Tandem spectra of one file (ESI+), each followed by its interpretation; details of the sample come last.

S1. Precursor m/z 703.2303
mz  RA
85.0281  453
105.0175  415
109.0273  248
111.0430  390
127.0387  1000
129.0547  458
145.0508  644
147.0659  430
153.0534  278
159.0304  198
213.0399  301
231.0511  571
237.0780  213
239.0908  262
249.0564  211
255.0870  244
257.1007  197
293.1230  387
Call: Ion formula probably C27H43O21+. Likely class: Organooxygen compounds. Estimated probability 0.74. Eluted at 5.0 min.

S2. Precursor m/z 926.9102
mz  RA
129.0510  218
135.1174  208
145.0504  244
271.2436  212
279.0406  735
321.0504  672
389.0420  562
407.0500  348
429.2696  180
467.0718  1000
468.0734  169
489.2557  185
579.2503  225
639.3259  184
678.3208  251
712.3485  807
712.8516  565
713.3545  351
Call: Small ions: 135.1174 C10H15+. Formula: undetermined. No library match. Eluted at 5.4 min.

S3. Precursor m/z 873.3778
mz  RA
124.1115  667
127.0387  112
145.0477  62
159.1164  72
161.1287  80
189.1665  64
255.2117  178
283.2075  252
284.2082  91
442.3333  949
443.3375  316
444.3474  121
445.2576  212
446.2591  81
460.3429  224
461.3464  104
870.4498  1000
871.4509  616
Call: Small ions: 159.1164 C12H15+, 124.1115 C8H14N+. Formula: undetermined. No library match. Eluted at 4.7 min.

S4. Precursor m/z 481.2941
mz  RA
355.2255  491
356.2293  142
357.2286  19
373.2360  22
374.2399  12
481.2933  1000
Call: Ion C28H42NaO5+, likely [M+Na]+ of C28H42O5; structure open. Estimated probability 0.79. Eluted at 8.5 min.
Chance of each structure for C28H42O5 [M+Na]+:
Chaxine B, CC(C)C(C)C=CC(C)C1CCC2C(=CC(=O)OC3(C)CCC(O)CC3=O)C(=O)CCC21C, p=30%
CC(C)C(C)C=CC(C)C1CCC2C(=CC(=O)OC3CCC(C)(O)C(=O)C3)C(=O)CCC21C, p=3%
other, p=67%

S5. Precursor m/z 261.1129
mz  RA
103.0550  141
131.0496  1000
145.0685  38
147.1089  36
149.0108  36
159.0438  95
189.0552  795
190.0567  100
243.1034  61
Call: Tentatively Isomeranzin, COc1ccc2ccc(=O)oc2c1CC(=O)C(C)C or a related isomer (C15H16O4, [M+H]+). Likely class: Coumarins and derivatives. Estimated probability 0.55. Eluted at 5.7 min.
Chance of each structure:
Meranzin, COc1ccc2ccc(=O)oc2c1CC(O)C(C)(C)O as [M+H-H2O]+, p=13%
Isomeranzin, COc1ccc2ccc(=O)oc2c1CC(=O)C(C)C as [M+H]+, p=9%
Meranzin, COc1ccc2ccc(=O)oc2c1CC1OC1(C)C as [M+H]+, p=8%
other, p=70%

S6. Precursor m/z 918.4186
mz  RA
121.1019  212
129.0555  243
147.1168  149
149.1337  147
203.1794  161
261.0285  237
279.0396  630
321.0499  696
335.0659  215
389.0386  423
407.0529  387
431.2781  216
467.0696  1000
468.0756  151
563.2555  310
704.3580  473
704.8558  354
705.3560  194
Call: Small ions: 147.1168 C11H15+, 121.1019 C9H13+. Formula: undetermined. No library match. Eluted at 5.9 min.

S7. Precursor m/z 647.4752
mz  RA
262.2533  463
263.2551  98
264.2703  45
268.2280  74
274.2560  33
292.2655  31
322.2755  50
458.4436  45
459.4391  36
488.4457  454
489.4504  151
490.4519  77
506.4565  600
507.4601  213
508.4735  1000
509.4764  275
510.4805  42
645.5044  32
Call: Precursor loses C2H8NO4P to 506.4565. A weak lead: PE-Cer 32:2;O3, C34H67N2O7P, [M+H]+. Estimated probability 0.56. Eluted at 9.0 min.

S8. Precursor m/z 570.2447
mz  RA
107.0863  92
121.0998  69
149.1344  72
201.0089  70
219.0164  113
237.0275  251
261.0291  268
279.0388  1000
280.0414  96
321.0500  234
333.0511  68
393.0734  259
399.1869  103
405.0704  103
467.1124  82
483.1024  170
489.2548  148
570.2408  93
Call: Small ions: 107.0863 C8H11+. Formula: undetermined. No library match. Eluted at 4.8 min.

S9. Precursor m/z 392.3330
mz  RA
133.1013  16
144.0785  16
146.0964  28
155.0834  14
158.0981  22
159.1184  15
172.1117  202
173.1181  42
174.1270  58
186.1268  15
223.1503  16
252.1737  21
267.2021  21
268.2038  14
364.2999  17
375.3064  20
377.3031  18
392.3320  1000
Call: Small ions: 172.1117 C12H14N+, 146.0964 C10H12N+, 133.1013 C10H13+. Candidate ion formulas, none certain: C28H42N+ 0.73. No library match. Eluted at 8.5 min.

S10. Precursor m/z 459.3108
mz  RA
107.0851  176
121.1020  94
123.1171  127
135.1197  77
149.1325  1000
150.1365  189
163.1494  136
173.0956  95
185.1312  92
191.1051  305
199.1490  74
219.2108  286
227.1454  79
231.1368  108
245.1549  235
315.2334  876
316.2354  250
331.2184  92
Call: Ion C28H43O5+, likely [M+H]+ of C28H42O5; structure open. Estimated probability 0.83. Eluted at 8.5 min.
Chance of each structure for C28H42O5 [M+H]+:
Chaxine B, CC(C)C(C)C=CC(C)C1CCC2C(=CC(=O)OC3(C)CCC(O)CC3=O)C(=O)CCC21C, p=19%
other, p=81%

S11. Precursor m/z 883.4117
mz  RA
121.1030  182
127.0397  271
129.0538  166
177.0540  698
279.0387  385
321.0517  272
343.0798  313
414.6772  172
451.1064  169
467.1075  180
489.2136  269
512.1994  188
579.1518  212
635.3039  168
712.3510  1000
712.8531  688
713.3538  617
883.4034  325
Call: Small ions: 127.0397 C6H7O3+. Formula: undetermined. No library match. Eluted at 5.6 min.

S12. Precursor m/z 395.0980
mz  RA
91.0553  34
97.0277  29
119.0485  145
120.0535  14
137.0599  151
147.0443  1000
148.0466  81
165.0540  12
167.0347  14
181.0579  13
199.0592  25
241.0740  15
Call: Ion formula probably C18H19O10+. Estimated probability 0.85. Eluted at 4.8 min.

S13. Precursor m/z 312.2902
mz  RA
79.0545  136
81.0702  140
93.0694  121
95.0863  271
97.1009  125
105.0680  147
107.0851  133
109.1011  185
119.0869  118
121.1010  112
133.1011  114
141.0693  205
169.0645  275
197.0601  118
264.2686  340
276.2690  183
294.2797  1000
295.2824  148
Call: Precursor loses H2O to 294.2797, 2 H2O to 276.2690. A weak lead: SPB 19:2;O2, C19H37NO2, [M+H]+. Estimated probability 0.67. Eluted at 6.6 min.

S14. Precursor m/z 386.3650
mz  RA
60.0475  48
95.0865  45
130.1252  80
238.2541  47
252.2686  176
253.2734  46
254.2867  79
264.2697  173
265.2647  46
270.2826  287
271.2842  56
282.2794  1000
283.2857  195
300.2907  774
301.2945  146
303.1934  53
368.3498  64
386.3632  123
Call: Candidate ion formulas, none certain: C23H48NO3+ 0.68. The first would be C23H47NO3 as [M+H]+. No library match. Eluted at 7.6 min.

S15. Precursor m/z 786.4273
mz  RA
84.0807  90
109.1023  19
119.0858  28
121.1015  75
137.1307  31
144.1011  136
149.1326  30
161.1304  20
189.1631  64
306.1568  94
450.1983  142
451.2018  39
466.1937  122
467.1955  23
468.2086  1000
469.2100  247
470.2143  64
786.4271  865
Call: Small ions: 121.1015 C9H13+, 84.0807 C5H10N+. Formula: undetermined. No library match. Eluted at 4.7 min.

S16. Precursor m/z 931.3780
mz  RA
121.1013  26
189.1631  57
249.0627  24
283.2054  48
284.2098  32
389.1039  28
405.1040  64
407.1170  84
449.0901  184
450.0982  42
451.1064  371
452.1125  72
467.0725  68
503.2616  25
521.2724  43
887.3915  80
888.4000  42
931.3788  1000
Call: Ion formula probably C41H64NaO22+. Estimated probability 0.69. Eluted at 4.7 min.

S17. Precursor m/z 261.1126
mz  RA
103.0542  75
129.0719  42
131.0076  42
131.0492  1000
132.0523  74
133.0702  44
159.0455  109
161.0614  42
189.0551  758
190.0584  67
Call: Tentatively Isomeranzin, COc1ccc2ccc(=O)oc2c1CC(=O)C(C)C or a related isomer (C15H16O4, [M+H]+). Likely class: Coumarins and derivatives. Estimated probability 0.56. Eluted at 6.2 min.
Chance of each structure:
Meranzin, COc1ccc2ccc(=O)oc2c1CC(O)C(C)(C)O as [M+H-H2O]+, p=13%
Isomeranzin, COc1ccc2ccc(=O)oc2c1CC(=O)C(C)C as [M+H]+, p=9%
Meranzin, COc1ccc2ccc(=O)oc2c1CC1OC1(C)C as [M+H]+, p=8%
other, p=70%

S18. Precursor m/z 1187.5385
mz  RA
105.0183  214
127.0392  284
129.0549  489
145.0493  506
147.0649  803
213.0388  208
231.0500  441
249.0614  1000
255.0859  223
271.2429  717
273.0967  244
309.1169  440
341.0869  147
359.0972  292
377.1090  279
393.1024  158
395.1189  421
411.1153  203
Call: Small ions: 105.0183 C3H5O4+. Formula: undetermined. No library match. Eluted at 4.8 min.

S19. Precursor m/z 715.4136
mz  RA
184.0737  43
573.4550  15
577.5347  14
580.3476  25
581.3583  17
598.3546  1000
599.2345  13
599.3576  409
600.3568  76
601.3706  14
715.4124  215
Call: Ion formula probably C35H65NaO11P+. Another ion of the same compound would help confirm this. Eluted at 8.8 min.

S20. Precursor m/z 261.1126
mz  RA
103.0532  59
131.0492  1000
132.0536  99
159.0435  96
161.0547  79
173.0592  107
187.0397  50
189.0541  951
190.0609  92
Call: Tentatively Isomeranzin, COc1ccc2ccc(=O)oc2c1CC(=O)C(C)C or a related isomer (C15H16O4, [M+H]+). Likely class: Coumarins and derivatives. Estimated probability 0.56. Eluted at 7.4 min.
Chance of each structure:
Meranzin, COc1ccc2ccc(=O)oc2c1CC(O)C(C)(C)O as [M+H-H2O]+, p=13%
Isomeranzin, COc1ccc2ccc(=O)oc2c1CC(=O)C(C)C as [M+H]+, p=9%
Meranzin, COc1ccc2ccc(=O)oc2c1CC1OC1(C)C as [M+H]+, p=8%
other, p=70%

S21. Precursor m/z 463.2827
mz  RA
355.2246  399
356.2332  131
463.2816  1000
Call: Ion C28H40NaO4+, likely [M+Na]+ of C28H40O4; structure open. Estimated probability 0.76. Eluted at 9.0 min.
Chance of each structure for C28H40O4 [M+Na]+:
Jiangxienone, CC(C)C(C)C=CC(C)C1CCC2C(=CC(=O)OC3(C)CCC=CC3=O)C(=O)CCC21C, p=48%
other, p=52%

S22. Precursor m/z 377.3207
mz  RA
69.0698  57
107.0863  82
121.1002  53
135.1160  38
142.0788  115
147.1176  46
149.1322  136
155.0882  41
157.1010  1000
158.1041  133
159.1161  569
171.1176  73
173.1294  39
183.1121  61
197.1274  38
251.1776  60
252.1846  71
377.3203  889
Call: Ion formula probably C28H41+. Estimated probability 0.75. Eluted at 9.4 min.

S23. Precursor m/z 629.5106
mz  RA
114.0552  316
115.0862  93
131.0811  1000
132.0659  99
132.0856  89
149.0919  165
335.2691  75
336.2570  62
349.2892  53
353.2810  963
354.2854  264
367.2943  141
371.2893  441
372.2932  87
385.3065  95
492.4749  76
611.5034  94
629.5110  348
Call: Ion C35H69N2O7+, likely [M+H]+ of C35H68N2O7; structure open. Estimated probability 0.79. Eluted at 9.1 min.

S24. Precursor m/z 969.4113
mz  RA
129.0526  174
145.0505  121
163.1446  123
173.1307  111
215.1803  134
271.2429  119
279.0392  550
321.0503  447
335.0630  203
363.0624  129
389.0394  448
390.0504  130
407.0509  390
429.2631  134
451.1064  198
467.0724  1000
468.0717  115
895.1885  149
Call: Formula: undetermined. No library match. Eluted at 5.5 min.

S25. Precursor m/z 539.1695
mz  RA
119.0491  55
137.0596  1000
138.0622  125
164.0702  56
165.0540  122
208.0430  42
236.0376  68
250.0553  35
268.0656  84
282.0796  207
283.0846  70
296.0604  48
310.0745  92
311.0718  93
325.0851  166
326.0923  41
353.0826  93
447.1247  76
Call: Candidate ion formulas, none certain: C18H32N2NaO15+ 0.33. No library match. Eluted at 5.0 min.

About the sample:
Source given for the study: food metagenome
MS platform: maXis
Material: food
Extract: ethanol-water
Method: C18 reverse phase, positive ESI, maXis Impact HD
Project: GFOP - Food - Plate1-26;28
Accession: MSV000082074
